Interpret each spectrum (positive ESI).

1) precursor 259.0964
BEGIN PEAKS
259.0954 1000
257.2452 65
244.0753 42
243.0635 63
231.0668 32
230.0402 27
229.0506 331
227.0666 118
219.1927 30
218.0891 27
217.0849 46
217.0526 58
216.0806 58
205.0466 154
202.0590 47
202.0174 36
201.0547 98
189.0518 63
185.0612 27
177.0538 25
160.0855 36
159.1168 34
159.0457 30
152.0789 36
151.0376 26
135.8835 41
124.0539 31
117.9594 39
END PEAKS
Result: C15H15O4+; most likely C15H14O4 as [M+H]+. No structure assigned. Eluted at 10.1 min.

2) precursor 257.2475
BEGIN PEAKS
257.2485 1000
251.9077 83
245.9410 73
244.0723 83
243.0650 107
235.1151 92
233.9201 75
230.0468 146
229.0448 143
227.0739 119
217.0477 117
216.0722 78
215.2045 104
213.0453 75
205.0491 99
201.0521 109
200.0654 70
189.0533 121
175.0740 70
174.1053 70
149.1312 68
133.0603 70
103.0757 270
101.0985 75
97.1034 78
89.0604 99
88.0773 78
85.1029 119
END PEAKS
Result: Ion formula probably C16H33O2+. Eluted at 10.1 min.

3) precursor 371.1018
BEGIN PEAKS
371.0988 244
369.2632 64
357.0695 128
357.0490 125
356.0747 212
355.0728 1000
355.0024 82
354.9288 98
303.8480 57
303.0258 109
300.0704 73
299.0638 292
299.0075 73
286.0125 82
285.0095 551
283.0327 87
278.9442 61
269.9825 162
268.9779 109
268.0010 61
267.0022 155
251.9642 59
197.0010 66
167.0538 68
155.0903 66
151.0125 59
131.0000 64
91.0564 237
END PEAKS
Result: Likely siloxane background ion. Eluted at 10.2 min.

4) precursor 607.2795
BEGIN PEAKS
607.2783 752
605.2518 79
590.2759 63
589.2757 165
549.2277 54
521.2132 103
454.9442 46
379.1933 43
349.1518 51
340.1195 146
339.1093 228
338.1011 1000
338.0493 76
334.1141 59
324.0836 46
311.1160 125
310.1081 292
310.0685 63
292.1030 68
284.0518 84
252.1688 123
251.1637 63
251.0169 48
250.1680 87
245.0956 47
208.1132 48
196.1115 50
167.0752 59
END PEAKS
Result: Ion formula probably C37H39N2O6+. A better scan would help confirm this. Eluted at 9.8 min.
Annotated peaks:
m/z 607.2783 C37H39N2O6+ (precursor)
m/z 549.2277 C35H33O6+
m/z 340.1195 C19H18NO5+
m/z 338.1011 C19H16NO5+
m/z 324.0836 C18H14NO5+
m/z 311.1160 C21H15N2O+
m/z 310.1081 C18H16NO4+
m/z 310.0685 C17H12NO5+
m/z 251.1637 C15H23O3+
m/z 245.0956 C18H13O+
m/z 208.1132 C15H14N+
m/z 196.1115 C14H14N+

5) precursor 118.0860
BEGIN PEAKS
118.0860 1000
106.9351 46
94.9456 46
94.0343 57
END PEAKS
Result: Composition C5H12NO2+; not identified further. Eluted at 9.7 min.

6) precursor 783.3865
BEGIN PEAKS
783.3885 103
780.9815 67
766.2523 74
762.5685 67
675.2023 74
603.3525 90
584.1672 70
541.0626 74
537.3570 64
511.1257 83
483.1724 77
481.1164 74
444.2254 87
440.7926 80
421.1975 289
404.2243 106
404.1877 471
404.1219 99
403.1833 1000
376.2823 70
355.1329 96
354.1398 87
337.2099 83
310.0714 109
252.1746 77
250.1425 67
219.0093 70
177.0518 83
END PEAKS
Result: Ion formula probably C48H56NaO8+. Another ion of the same compound would help confirm this. Some main peaks are unassigned, so the spectrum may be mixed. Eluted at 9.9 min.

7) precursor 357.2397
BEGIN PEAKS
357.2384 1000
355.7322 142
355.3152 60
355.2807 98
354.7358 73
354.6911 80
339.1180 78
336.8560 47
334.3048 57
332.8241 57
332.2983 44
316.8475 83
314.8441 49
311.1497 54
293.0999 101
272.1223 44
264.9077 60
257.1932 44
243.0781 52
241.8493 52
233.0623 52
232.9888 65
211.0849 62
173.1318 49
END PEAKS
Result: Ion formula probably C21H34NaO3+. Another ion of the same compound would help confirm this. Eluted at 9.7 min.

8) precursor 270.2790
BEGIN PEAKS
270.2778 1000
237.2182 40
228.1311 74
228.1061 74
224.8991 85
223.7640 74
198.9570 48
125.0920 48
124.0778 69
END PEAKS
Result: Ion formula probably C17H36NO+. A better scan would help confirm this. Eluted at 10.1 min.

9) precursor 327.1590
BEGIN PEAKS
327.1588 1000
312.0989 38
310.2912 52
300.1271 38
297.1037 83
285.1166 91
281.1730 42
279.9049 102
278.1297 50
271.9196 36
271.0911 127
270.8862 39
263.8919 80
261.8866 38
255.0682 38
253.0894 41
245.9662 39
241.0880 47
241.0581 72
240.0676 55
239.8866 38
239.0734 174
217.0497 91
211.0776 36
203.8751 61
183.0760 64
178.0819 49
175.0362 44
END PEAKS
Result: Ion formula probably C20H23O4+. Eluted at 9.8 min.

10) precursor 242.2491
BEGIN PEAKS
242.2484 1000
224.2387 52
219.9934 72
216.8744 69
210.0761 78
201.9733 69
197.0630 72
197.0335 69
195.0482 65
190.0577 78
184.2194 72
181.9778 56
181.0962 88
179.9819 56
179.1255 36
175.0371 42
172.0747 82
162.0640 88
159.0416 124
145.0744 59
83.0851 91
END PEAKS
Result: Ion formula probably C15H32NO+. A better scan would help confirm this. Eluted at 10.0 min.

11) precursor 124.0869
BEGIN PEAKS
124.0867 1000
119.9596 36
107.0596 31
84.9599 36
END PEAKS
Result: C6H10N3+; most likely C6H9N3 as [M+H]+. No structure assigned. Eluted at 10.0 min.

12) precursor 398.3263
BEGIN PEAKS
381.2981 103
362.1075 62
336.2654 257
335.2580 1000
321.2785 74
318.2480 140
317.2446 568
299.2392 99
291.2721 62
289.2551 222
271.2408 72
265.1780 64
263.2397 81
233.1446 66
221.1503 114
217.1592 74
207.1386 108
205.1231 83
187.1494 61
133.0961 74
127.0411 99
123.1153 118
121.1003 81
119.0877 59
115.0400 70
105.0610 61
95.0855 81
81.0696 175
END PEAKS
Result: Ion formula probably C23H44NO4+. Eluted at 10.1 min.
Annotated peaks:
m/z 381.2981 C23H41O4+
m/z 335.2580 C21H35O3+
m/z 321.2785 C21H37O2+
m/z 317.2446 C21H33O2+
m/z 299.2392 C21H31O+
m/z 271.2408 C20H31+
m/z 217.1592 C15H21O+
m/z 207.1386 C13H19O2+
m/z 205.1231 C13H17O2+
m/z 187.1494 C14H19+
m/z 123.1153 C9H15+
m/z 121.1003 C9H13+
m/z 115.0400 C5H7O3+
m/z 95.0855 C7H11+
m/z 81.0696 C6H9+

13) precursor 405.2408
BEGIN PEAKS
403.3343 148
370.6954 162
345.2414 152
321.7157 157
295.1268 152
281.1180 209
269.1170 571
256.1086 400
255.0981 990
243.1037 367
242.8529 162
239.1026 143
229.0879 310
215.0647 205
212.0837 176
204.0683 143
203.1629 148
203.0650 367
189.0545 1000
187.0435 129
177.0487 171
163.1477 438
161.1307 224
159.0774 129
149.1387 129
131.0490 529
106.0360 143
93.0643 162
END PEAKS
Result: Low-mass fragments fit 149.1387 C5H17N4O+. No formula scored well. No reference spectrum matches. Eluted at 9.9 min.

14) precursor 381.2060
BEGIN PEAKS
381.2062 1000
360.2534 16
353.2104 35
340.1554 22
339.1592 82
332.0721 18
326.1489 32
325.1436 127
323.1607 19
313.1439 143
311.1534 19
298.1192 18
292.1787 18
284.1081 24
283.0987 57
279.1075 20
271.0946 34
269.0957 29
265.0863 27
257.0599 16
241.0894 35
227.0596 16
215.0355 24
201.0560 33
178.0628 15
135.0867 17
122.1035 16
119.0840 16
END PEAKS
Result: [M+H]+ of C24H28O4; best candidate, uncertain: Clausarin, C=CC(C)(C)c1cc2c(O)c3c(c(C(C)(C)C=C)c2oc1=O)OC(C)(C)C=C3. Eluted at 9.9 min.
Structure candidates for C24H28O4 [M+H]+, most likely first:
Clausarin, C=CC(C)(C)c1cc2c(O)c3c(c(C(C)(C)C=C)c2oc1=O)OC(C)(C)C=C3: 0.52
C=CC(C)(C)c1cc2c3c(c4c(c2oc1=O)C(C)(C)C(C)O4)C=CC(C)(C)O3: 0.06
Kinocoumarin, C=CC(C)(C)C1=Cc2c(c(C(C)(C)C=C)c3oc(=O)ccc3c2O)OC1(C)C: 0.04
something else: 0.38
Annotated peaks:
m/z 381.2062 C24H29O4+ (precursor)
m/z 353.2104 C23H29O3+
m/z 339.1592 C21H23O4+
m/z 325.1436 C20H21O4+
m/z 313.1439 C19H21O4+
m/z 283.0987 C17H15O4+
m/z 271.0946 C16H15O4+
m/z 265.0863 C17H13O3+
m/z 215.0355 C12H7O4+
m/z 201.0560 C12H9O3+
m/z 119.0840 C9H11+

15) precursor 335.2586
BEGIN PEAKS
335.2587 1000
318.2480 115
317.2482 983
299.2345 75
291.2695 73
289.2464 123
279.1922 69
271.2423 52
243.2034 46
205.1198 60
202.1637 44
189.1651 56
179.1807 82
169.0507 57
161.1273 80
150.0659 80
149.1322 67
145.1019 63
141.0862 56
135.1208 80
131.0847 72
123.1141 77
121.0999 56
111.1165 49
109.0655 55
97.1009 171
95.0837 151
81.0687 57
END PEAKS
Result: Ion formula probably C21H35O3+. Eluted at 9.7 min.
Annotated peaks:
m/z 335.2587 C21H35O3+ (precursor)
m/z 317.2482 C21H33O2+
m/z 299.2345 C21H31O+
m/z 291.2695 C20H35O+
m/z 271.2423 C20H31+
m/z 189.1651 C14H21+
m/z 179.1807 C13H23+
m/z 149.1322 C11H17+
m/z 145.1019 C11H13+
m/z 131.0847 C10H11+
m/z 121.0999 C9H13+
m/z 111.1165 C8H15+
m/z 109.0655 C7H9O+
m/z 97.1009 C7H13+
m/z 81.0687 C6H9+

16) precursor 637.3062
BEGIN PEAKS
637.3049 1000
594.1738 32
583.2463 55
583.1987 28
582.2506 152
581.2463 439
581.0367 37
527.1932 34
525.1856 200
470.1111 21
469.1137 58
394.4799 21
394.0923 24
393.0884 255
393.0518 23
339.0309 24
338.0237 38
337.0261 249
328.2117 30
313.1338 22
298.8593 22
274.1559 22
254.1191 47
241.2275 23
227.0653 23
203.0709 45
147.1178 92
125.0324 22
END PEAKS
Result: Ion formula probably C33H51O8P2+. Eluted at 10.0 min.
Structure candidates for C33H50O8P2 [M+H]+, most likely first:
CC(C)(C)c1ccc(OP2(=O)OCC3(CO2)COP(=O)(Oc2ccc(C(C)(C)C)cc2C(C)(C)C)OC3)c(C(C)(C)C)c1: 0.47
something else: 0.53
Annotated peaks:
m/z 637.3049 C33H51O8P2+ (precursor)
m/z 581.2463 C29H43O8P2+
m/z 527.1932 C25H37O8P2+
m/z 469.1137 C21H27O8P2+
m/z 393.0884 C15H23O8P2+
m/z 203.0709 C12H11O3+
m/z 147.1178 C11H15+

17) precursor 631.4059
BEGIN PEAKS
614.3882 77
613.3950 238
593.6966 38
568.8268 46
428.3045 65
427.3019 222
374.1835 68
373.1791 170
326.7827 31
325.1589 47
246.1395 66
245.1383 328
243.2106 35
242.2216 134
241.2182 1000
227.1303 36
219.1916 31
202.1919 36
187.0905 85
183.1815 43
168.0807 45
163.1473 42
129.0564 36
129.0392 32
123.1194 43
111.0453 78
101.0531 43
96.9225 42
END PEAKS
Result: C33H59O11+; most likely C33H58O11 as [M+H]+. No structure assigned. Another ion of the same compound would help confirm this. Eluted at 10.0 min.
Annotated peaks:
m/z 613.3950 C33H57O10+
m/z 427.3019 C24H43O6+
m/z 325.1589 C24H21O+
m/z 245.1383 C12H21O5+
m/z 241.2182 C15H29O2+
m/z 163.1473 C12H19+
m/z 111.0453 C6H7O2+

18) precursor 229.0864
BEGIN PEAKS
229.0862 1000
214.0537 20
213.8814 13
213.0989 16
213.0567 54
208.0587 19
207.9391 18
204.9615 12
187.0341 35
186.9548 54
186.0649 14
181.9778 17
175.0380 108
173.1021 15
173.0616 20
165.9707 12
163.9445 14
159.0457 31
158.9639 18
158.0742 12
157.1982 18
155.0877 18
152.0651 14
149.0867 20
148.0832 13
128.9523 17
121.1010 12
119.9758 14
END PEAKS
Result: Ion formula probably C14H13O3+. Eluted at 9.9 min.

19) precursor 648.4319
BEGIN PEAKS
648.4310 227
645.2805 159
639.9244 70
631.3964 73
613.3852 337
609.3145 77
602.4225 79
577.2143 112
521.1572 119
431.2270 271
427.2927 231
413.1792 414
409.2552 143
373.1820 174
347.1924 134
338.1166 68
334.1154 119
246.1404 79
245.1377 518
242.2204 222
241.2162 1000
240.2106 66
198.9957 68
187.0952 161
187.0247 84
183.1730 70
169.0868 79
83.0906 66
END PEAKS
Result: Ion formula probably C33H62NO11+. Another ion of the same compound would help confirm this. Eluted at 10.1 min.
Annotated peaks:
m/z 648.4310 C33H62NO11+ (precursor)
m/z 602.4225 C32H60NO9+
m/z 431.2270 C21H35O9+
m/z 373.1820 C18H29O8+
m/z 334.1154 C13H20NO9+
m/z 245.1377 C12H21O5+
m/z 241.2162 C15H29O2+
m/z 187.0952 C9H15O4+
m/z 187.0247 C7H7O6+
m/z 183.1730 C12H23O+
m/z 169.0868 C9H13O3+

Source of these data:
Organism: Citrus sinensis
MS platform: maXis 4G
Preparation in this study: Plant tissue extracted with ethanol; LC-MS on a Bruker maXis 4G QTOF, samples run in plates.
Strain: Hamlin
Hlb disease rating: 3
Material: Roots
Genotype: rootstock: Swingle
Health: Sick
Project: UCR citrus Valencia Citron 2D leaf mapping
